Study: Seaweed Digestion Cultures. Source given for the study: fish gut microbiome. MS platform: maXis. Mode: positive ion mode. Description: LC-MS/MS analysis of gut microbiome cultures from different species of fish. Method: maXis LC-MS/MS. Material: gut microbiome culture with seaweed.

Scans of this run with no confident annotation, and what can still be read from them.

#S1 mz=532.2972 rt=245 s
peaks = {148.0045: 100, 335.2376: (100, "C24H31O+"), 478.2620: (83, "C26H40NO5S+ (3 H2O lost)"), 411.2513: 57, 460.2523: (52, "C26H38NO4S+ (H8O4 lost)"), 518.2560: 51, 353.2479: (47, "C24H33O2+"), 500.2436: (46, "C25H40O8S+•"), 496.2726: (34, "C26H42NO6S+ (2 H2O lost)"), 307.2424: (27, "C23H31+"), 253.1950: (27, "C19H25+"), 227.1431: (26, "C16H19O+"), 336.2425: 23, 126.0224: (22, "C2H8NO3S+")}
ID: Tentative composition C26H46NO8S+. (p = 0.57)

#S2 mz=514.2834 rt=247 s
peaks = {335.2375: (100, "C24H31O+"), 353.2473: (80, "C24H33O2+"), 478.2637: (50, "C26H40NO5S+ (2 H2O lost)"), 460.2505: (38, "C23H40O7S+•"), 307.2420: (35, "C23H31+"), 227.1431: (33, "C16H19O+"), 126.0222: (30, "C2H8NO3S+"), 317.2259: (28, "C24H29+"), 354.2506: 23, 496.2724: (22, "C26H42NO6S+ (H2O lost)"), 243.1398: 20, 253.1587: (20, "C18H21O+"), 208.0653: (19, "C7H14NO4S+"), 245.1523: 19}
ID: [M+H]+ of C26H43NO7S; best candidate, uncertain: 7-oxo-taurodeoxycholate, CC(CCC(=O)NCCS(=O)(=O)O)C1CCC2C3C(=O)CC4CC(O)CCC4(C)C3CC(O)C12C. Class: Steroids and steroid derivatives. (p = 0.69).
Ranked candidates for C26H43NO7S [M+H]+: 7-oxo-taurodeoxycholate, CC(CCC(=O)NCCS(=O)(=O)O)C1CCC2C3C(=O)CC4CC(O)CCC4(C)C3CC(O)C12C, p=69% | none of these, p=31%

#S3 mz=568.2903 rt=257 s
peaks = {178.0144: 100, 395.2571: 47, 413.2682: 46, 532.2701: 44, 514.2565: 34, 550.2837: (31, "C27H45NNaO7S+ (H2O lost)"), 568.2912: (27, "C27H47NNaO8S+ (precursor)"), 491.3324: 22, 396.2600: 17, 533.2734: 15, 515.2632: 13, 551.2803: 13, 496.2466: (12, "C24H41NaO7S+•"), 414.2700: 9}
ID: [M+Na]+ of C27H47NO8S; best candidate, uncertain: CC(CCC(=O)NC(CO)CS(=O)(=O)O)C1CCC2C3C(O)CC4CC(O)CCC4(C)C3CC(O)C12C. Class: Steroids and steroid derivatives. (p = 0.66).
Ranked candidates for C27H47NO8S [M+Na]+: CC(CCC(=O)NC(CO)CS(=O)(=O)O)C1CCC2C3C(O)CC4CC(O)CCC4(C)C3CC(O)C12C, p=66% | none of these, p=34%

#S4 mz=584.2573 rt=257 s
peaks = {584.2552: (100, "C29H36ClFN7O3+ (precursor)"), 566.2464: (16, "C29H34ClFN7O2+ (H2O lost)"), 532.2722: 9, 558.0189: 6, 178.0155: 6, 514.3042: 5}
ID: [M+H]+ of C29H35ClFN7O3, probably Sunvozertinib, C=CC(=O)Nc1cc(Nc2nccc(Nc3cc(Cl)c(F)cc3C(C)(C)O)n2)c(OC)cc1N1CCC(N(C)C)C1. (p = 0.81).
Ranked candidates for C29H35ClFN7O3 [M+H]+: Sunvozertinib, C=CC(=O)Nc1cc(Nc2nccc(Nc3cc(Cl)c(F)cc3C(C)(C)O)n2)c(OC)cc1N1CCC(N(C)C)C1, p=81% | none of these, p=19%

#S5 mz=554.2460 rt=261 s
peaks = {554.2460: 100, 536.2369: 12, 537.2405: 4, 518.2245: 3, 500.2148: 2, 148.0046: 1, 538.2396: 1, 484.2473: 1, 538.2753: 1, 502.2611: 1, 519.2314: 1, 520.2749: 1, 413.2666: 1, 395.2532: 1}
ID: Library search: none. No formula scored well. Neutral losses: H2O to 536.2369, 2 H2O to 518.2245, 3 H2O to 500.2148.

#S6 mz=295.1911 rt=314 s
peaks = {137.0602: (100, "C8H9O2+"), 109.0650: (15, "C7H9O+"), 81.0729: 10, 161.0957: (9, "C11H13O+"), 138.0607: 9, 133.1051: 9, 105.0704: (8, "C8H9+"), 107.0877: 8, 275.1985: 8, 151.0800: 7, 175.1104: 7, 149.0970: (6, "C10H13O+"), 131.0855: (6, "C10H11+"), 147.1156: 6}
ID: Tentative composition C17H27O4+. The call may need more than this one scan. (p = 0.70)

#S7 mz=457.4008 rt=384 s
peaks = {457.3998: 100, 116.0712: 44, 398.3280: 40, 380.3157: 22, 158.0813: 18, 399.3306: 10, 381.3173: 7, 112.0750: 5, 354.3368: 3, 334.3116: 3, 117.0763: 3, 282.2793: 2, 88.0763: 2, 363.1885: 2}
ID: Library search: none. Ranked ion formulas (unconfirmed): C26H53N2O4+, score 0.60. If right, neutral C26H52N2O4, [M+H]+. Assuming C26H53N2O4+: fragments: 398.3280 C23H44NO4+, 380.3157 C23H42NO3+, 354.3368 C22H44NO2+, 282.2793 C18H36NO+, 158.0813 C7H12NO3+, 116.0712 C5H10NO2+, 112.0750 C6H10NO+, 88.0763 C4H10NO+. Neutral losses: C3H9N to 398.3280.

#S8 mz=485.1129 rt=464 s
peaks = {485.1151: (100, "C23H21F3N2NaO3S+ (precursor)"), 209.0789: (12, "C9H12F3O2+"), 347.1923: 11, 123.0427: 11, 137.0583: 11, 207.1015: 8, 164.9182: 7, 283.1117: 7, 465.2376: 7, 97.0618: (6, "C4H10NaO+"), 251.1213: 6, 80.9501: 6, 483.2543: 6, 295.1543: 6}
ID: Tentative composition C23H21F3N2NaO3S+. Another ion of the same compound would help confirm this. (p = 0.79)
